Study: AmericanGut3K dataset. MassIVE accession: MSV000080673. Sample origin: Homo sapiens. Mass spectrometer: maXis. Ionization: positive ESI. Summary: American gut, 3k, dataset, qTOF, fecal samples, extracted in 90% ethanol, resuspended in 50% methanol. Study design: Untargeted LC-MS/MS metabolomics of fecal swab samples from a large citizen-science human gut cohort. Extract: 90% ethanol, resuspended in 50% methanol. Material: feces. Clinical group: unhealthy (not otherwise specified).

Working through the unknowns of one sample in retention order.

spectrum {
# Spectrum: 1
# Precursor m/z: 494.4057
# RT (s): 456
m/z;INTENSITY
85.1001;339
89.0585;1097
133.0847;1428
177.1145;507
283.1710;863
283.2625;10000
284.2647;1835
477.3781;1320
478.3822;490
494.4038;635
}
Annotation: The ion is C26H56NO7+. Some main peaks are unassigned, so the spectrum may be mixed.

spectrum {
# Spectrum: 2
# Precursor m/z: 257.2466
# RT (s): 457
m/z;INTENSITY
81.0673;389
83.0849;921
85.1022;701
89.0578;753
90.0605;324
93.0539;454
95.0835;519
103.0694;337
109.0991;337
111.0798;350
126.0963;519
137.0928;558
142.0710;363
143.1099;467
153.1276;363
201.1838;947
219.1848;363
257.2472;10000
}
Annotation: C16H33O2+; most likely C16H32O2 as [M+H]+. No structure assigned.

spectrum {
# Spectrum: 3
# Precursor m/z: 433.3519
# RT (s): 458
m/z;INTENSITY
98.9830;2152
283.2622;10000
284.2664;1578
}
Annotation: Likely 2-[2-[2-(2-hydroxyethoxy)ethoxy]ethoxy]ethyl hexadecanoate, CCCCCCCCCCCCCCCC(=O)OCCOCCOCCOCCO or a close isomer (C24H48O6, [M+H]+). (p = 0.80).
Ranked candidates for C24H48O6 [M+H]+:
2-[2-[2-(2-hydroxyethoxy)ethoxy]ethoxy]ethyl hexadecanoate, CCCCCCCCCCCCCCCC(=O)OCCOCCOCCOCCO 0.80
none of these 0.20
Peak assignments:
283.2622 = C18H35O2+ (loss of C6H14O4)

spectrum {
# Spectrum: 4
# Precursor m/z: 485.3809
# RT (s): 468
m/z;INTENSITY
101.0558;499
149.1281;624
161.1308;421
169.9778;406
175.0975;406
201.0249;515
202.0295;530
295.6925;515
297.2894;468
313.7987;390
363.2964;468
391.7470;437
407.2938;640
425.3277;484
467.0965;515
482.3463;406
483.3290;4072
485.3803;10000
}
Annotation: Ion formula probably C28H53O6+. This scan alone may not settle the call.

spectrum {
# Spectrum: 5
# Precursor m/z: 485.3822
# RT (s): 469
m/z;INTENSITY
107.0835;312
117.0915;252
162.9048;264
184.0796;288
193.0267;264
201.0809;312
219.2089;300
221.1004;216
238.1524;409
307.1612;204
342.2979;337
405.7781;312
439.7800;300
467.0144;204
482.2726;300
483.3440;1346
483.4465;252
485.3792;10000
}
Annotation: Ion formula probably C28H53O6+. This scan alone may not settle the call.

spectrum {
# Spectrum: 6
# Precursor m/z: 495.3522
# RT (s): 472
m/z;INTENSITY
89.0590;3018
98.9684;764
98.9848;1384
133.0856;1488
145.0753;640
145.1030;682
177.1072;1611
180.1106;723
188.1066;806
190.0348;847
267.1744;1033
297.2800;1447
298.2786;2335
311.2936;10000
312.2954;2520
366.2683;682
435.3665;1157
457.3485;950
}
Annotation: Ion formula probably C24H52N2O6P+. This scan alone may not settle the call. (p = 0.68).
Peak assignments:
311.2936 = C20H39O2+ (loss of C4H13N2O4P)
297.2800 = C19H37O2+ (loss of C5H15N2O4P)
267.1744 = C19H23O+
188.1066 = C12H14NO+
145.0753 = C9H9N2+
98.9848 = H4O4P+

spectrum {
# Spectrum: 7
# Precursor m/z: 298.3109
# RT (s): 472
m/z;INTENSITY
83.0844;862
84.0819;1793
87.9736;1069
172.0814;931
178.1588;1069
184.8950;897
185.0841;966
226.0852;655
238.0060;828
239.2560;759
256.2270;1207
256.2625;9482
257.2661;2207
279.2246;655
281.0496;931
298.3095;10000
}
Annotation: C19H40NO+; most likely C19H39NO as [M+H]+. No structure assigned. (p = 0.86).
Ranked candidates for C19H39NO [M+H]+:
Hexadecanoic acid propylamide, CCCCCCCCCCCCCCCC(=O)NCCC 0.17
Palmitoylisopropylamide, CCCCCCCCCCCCCCCC(=O)NC(C)C 0.14
2,6,8,10-tetramethyl-4-(propan-2-ylamino)dodecan-3-one, CCC(C)CC(C)CC(C)CC(NC(C)C)C(=O)C(C)C 0.04
none of these 0.65
Peak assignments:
298.3095 = C19H40NO+ precursor
256.2625 = C16H34NO+ (loss of C3H6)
83.0844 = C6H11+

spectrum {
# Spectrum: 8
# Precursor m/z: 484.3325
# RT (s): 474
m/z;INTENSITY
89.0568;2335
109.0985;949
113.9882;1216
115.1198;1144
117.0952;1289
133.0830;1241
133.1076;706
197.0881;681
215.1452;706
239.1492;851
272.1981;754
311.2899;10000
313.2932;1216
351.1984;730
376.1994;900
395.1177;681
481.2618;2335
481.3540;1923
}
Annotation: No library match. No formula scored well.
